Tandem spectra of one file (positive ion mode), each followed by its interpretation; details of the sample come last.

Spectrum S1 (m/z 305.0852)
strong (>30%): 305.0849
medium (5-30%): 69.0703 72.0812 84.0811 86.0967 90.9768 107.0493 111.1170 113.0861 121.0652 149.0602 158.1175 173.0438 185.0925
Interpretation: Likely formula C11H14N4O5 ([M+Na]+, ion C11H14N4NaO5+). This scan alone may not settle the call. Eluted at 0.5 min.
Assigned peaks: 305.0849 C11H14N4NaO5+ (precursor); 185.0925 C8H13N2O3+; 173.0438 C6H6N4NaO+; 149.0602 C9H9O2+; 121.0652 C8H9O+; 107.0493 C7H7O+; 86.0967 C5H12N+; 84.0811 C5H10N+; 72.0812 C4H10N+; 69.0703 C5H9+

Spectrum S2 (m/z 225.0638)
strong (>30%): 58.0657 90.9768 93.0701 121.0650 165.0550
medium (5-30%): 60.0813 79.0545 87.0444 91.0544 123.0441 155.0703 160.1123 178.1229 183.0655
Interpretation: By mass alone: 155.0703 C8H11O3+, 123.0441 C7H7O2+, 121.0650 C8H9O+, 93.0701 C7H9+, 91.0544 C7H7+, 87.0444 C4H7O2+, 79.0545 C6H7+, 60.0813 C3H10N+, 58.0657 C3H8N+. Eluted at 0.8 min.

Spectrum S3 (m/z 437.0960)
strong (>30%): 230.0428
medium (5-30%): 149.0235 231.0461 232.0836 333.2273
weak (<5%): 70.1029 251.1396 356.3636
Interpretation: Likely formula C10H9NO4 ([2M+Na]+, ion C20H18N2NaO8+). This ion alone may not settle the call. Eluted at 1.9 min.
Assigned peaks: 230.0428 C10H9NNaO4+; 149.0235 C8H5O3+

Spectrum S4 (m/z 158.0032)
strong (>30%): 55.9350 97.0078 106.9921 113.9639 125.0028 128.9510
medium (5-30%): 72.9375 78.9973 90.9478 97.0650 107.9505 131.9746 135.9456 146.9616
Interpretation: Reads as iron adduct ion (FeC5H10O2+). Eluted at 2.1 min.

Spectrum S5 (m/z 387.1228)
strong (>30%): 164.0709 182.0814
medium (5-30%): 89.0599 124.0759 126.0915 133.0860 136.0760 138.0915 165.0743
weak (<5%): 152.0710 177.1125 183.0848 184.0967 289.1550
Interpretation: Candidate ion formulas, none certain: C16H23N2O7S+ (score 0.71, explains 84%). The first would be C16H22N2O7S as [M+H]+. Under C16H23N2O7S+: assigned ions: 182.0814 C9H12NO3+, 164.0709 C9H10NO2+, 138.0915 C8H12NO+, 136.0760 C8H10NO+, 133.0860 C6H13O3+, 126.0915 C7H12NO+, 124.0759 C7H10NO+, 89.0599 C4H9O2+. Eluted at 2.2 min.

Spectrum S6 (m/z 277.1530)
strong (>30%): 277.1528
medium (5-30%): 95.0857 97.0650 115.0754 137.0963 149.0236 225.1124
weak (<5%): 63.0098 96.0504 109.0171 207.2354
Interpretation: By mass alone: 137.0963 C9H13O+, 115.0754 C6H11O2+, 97.0650 C6H9O+, 95.0857 C7H11+. Eluted at 2.2 min.

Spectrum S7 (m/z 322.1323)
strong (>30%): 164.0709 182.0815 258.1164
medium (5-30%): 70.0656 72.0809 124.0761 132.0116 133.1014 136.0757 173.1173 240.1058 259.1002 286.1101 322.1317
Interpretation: Likely formula C13H23NO6S ([M+H]+, ion C13H24NO6S+). This scan alone may not settle the call. Eluted at 2.5 min.
Assigned peaks: 322.1317 C13H24NO6S+ (precursor); 259.1002 C12H19O4S+ loss of CH5NO2; 258.1164 C12H20NO3S+ loss of CH2O2 + H2O; 240.1058 C12H18NO2S+ loss of CH6O4; 182.0815 C9H12NO3+; 173.1173 C9H17O3+; 164.0709 C9H10NO2+; 136.0757 C8H10NO+; 133.1014 C10H13+; 132.0116 C4H6NO2S+; 124.0761 C7H10NO+; 72.0809 C4H10N+; 70.0656 C4H8N+

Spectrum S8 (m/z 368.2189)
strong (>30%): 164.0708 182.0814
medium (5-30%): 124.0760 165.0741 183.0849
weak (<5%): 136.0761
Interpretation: Best ion formula, uncertain: C18H30N3O5+. This ion alone may not settle the call. Eluted at 2.6 min.
Assigned peaks: 182.0814 C9H12NO3+; 164.0708 C9H10NO2+; 124.0760 C7H10NO+

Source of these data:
Sample origin: Mus musculus
Instrument: Q Exactive
Run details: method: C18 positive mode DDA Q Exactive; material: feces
Study: Maternal Infant Mouse Antibiotics
